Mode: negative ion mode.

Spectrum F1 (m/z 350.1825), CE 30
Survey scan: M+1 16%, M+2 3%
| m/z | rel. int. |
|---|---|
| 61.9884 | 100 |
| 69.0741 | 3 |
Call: Ion formula probably C15H28NO8-. tR 6.4 min.

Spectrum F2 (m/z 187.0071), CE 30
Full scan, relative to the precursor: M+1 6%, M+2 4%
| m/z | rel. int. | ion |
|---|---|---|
| 79.9573 | 30 |  |
| 80.9650 | 7 | HO3S- |
| 107.0501 | 92 | C7H7O- (loss of SO3) |
| 108.0534 | 3 |  |
| 187.0070 | 100 | C7H7O4S- precursor |
Call: [M-H]- of C7H8O4S, probably p-Cresol sulfate, Cc1ccc(OS(=O)(=O)O)cc1. tR 6.5 min.
Ranked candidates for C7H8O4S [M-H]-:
  74% p-Cresol sulfate, Cc1ccc(OS(=O)(=O)O)cc1
  5% o-cresol sulfate, Cc1ccccc1OS(=O)(=O)O
  21% something else

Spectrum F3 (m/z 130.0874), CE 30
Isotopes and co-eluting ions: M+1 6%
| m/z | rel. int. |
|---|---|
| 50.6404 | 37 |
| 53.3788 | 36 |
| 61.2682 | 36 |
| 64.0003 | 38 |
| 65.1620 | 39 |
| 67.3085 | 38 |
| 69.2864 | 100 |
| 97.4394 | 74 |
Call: Ion formula C6H12NO2-; adduct and structure open. A better scan would help confirm this. Some main peaks are unassigned, so the spectrum may be mixed. tR 6.5 min.

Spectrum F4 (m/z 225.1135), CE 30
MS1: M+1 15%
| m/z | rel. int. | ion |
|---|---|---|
| 57.0346 | 3 |  |
| 59.0138 | 100 | C2H3O2- |
| 61.9882 | 5 |  |
| 69.9692 | 4 |  |
| 94.0291 | 4 |  |
| 103.9204 | 3 |  |
| 124.0405 | 7 |  |
| 125.0436 | 12 |  |
| 165.0918 | 4 | C10H13O2- (loss of C2H4O2) |
| 225.1133 | 66 | C12H17O4- precursor |
Call: Ion formula C12H17O4-; adduct and structure open. A better scan would help confirm this. tR 6.6 min.
Ranked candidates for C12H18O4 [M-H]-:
  9% 12-hydroxyjasmonic acid, O=C(O)CC1CCC(=O)C1CC=CCCO
  3% 4'-hydroxyjasmonic acid, CC(O)C=CCC1C(=O)CCC1CC(=O)O
  3% 2-(2,5-dihydroxy-2-adamantyl)acetic acid, O=C(O)CC1(O)C2CC3CC1CC(O)(C3)C2
  85% something else

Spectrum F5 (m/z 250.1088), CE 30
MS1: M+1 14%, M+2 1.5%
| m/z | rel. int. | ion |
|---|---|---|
| 68.8877 | 5 |  |
| 86.0612 | 23 | C4H8NO- |
| 98.0608 | 9 | C5H8NO- |
| 107.0500 | 19 | C7H7O- |
| 119.0499 | 6 | C8H7O- |
| 163.0399 | 14 | C9H7O3- (loss of C4H9NO) |
| 180.0665 | 100 | C9H10NO3- (loss of C4H6O) |
| 206.1183 | 13 | C12H16NO2- (loss of CO2) |
| 233.0462 | 4 |  |
| 250.1082 | 83 | C13H16NO4- precursor |
Call: [M-H]- of C13H17NO4; best candidate, uncertain: Tyr-C4:0, CCCC(=O)NC(Cc1ccc(O)cc1)C(=O)O. tR 6.7 min.
Ranked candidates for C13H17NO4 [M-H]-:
  69% Tyr-C4:0, CCCC(=O)NC(Cc1ccc(O)cc1)C(=O)O
  8% CC(C)C(=O)NC(Cc1ccc(O)cc1)C(=O)O
  23% something else

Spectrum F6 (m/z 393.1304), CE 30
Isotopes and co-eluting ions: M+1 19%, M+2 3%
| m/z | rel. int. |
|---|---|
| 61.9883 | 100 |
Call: Formula candidates: C18H21N2O8- 0.81. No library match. tR 6.8 min.

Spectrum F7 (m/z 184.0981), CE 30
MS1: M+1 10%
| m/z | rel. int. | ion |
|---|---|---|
| 98.0141 | 5 |  |
| 112.1131 | 7 | C7H14N- (loss of C2O3) |
| 140.1077 | 11 | C8H14NO- (loss of CO2) |
| 148.0917 | 4 |  |
| 161.9242 | 5 |  |
| 184.0975 | 100 | C9H14NO3- precursor |
Call: Ion C9H14NO3-, likely [M-H]- of C9H15NO3; structure open. tR 6.9 min.

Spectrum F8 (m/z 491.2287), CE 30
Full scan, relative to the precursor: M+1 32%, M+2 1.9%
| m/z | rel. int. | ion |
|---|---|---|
| 57.0344 | 12 | C3H5O- |
| 61.9883 | 6 |  |
| 66.0857 | 3 |  |
| 66.0891 | 4 |  |
| 69.0372 | 14 |  |
| 92.0941 | 4 |  |
| 95.0500 | 7 | C6H7O- |
| 109.0658 | 10 | C7H9O- |
| 113.0607 | 10 | C6H9O2- |
| 271.2058 | 7 | C19H27O- |
| 289.1805 | 14 | C18H25O3- |
| 373.2385 | 21 | C23H33O4- |
| 385.2413 | 7 |  |
| 403.2501 | 8 | C24H35O5- (loss of C2O4) |
| 447.2382 | 100 | C25H35O7- (loss of CO2) |
| 448.2422 | 7 |  |
| 491.2277 | 62 | C26H35O9- precursor |
Call: Ion C26H35O9-, likely [M-H]- of C26H36O9; structure open. tR 6.9 min.

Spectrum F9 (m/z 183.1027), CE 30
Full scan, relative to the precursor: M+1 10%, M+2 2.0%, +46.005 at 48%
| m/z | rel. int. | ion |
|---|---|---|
| 55.5890 | 3 |  |
| 60.4805 | 4 |  |
| 76.5112 | 3 |  |
| 86.0333 | 3 |  |
| 97.4397 | 4 |  |
| 112.5901 | 4 |  |
| 139.1131 | 22 | C9H15O- (loss of CO2) |
| 183.1023 | 100 | C10H15O3- precursor |
Call: Ion formula C10H15O3-; adduct and structure open. Another ion of the same compound would help confirm this. tR 7.0 min.

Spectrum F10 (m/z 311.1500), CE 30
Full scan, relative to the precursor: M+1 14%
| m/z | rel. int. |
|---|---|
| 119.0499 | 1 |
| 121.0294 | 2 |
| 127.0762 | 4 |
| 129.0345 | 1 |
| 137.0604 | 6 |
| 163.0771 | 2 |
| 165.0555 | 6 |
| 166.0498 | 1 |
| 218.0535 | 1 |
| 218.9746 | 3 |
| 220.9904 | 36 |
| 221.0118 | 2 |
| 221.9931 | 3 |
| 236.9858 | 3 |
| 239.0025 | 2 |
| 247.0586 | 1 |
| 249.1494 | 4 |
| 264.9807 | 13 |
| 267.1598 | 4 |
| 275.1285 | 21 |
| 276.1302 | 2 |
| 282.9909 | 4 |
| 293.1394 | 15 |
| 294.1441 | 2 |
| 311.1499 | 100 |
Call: Mass differences fit H2O to 293.1394, 2 H2O to 275.1285, CO2 to 267.1598. Formula: undetermined. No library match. tR 7.0 min.

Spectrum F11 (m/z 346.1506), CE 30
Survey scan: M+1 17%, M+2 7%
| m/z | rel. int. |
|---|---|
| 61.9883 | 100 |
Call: Ion formula probably C15H24NO8-. tR 7.1 min.

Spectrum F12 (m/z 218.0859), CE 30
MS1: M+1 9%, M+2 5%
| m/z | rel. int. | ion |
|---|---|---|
| 51.9876 | 6 |  |
| 80.9194 | 7 |  |
| 112.0767 | 14 | C6H10NO- |
| 126.0925 | 27 | C7H12NO- (loss of C2H4O2S) |
| 133.8360 | 7 |  |
| 148.0439 | 100 | C5H10NO2S- (loss of C4H6O) |
| 170.0826 | 60 | C8H12NO3- (loss of CH4S) |
| 218.0856 | 97 | C9H16NO3S- precursor |
Call: [M-H]- of C9H17NO3S; best candidate, uncertain: Met-C4:0, CCCC(=O)NC(CCSC)C(=O)O. tR 7.1 min.
Ranked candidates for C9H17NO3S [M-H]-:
  68% Met-C4:0, CCCC(=O)NC(CCSC)C(=O)O
  32% something else

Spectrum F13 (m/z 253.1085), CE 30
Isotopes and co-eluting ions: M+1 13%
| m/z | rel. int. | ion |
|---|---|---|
| 96.9597 | 3 |  |
| 103.9202 | 4 |  |
| 121.0295 | 59 | C7H5O2- |
| 123.0451 | 100 | C7H7O2- |
| 124.0490 | 3 |  |
| 253.1086 | 46 | C13H17O5- precursor |
Call: Ion C13H17O5-, likely [M-H]- of C13H18O5; structure open. tR 7.2 min.

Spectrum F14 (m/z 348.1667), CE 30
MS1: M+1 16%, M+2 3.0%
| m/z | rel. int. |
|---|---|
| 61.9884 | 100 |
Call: Ion formula probably C15H26NO8-. tR 7.2 min.

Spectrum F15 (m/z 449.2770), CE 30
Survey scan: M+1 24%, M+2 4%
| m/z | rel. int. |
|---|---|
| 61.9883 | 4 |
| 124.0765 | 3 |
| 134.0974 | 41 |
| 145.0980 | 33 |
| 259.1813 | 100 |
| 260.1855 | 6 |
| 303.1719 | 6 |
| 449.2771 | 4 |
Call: Formula candidates: C23H37N4O5- 0.60. If right, neutral C23H38N4O5, [M-H]-. If C23H37N4O5-: fragments: 303.1719 C17H23N2O3-, 259.1813 C16H23N2O-, 145.0980 C6H13N2O2-, 134.0974 C9H12N-. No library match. tR 7.3 min.

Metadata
Mass spectrometer: Thermo Scientific Q Exactive Plus
Repository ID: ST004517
